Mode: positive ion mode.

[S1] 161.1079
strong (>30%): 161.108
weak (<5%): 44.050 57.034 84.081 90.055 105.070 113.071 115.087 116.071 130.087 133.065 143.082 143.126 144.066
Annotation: The ion is C10H13N2+. This scan alone may not settle the call. Collision energy 20.

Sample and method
MS platform: Thermo Orbitrap Exploris 480
Extract: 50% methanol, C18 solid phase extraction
Clinical group: healthy control
Material: feces
Sample: sample source: Fecal sample; condition: Control; chromatography: Reversed phase; CORTECS UPLC T3 (50 x 2.1mm, 1.6um)
Title: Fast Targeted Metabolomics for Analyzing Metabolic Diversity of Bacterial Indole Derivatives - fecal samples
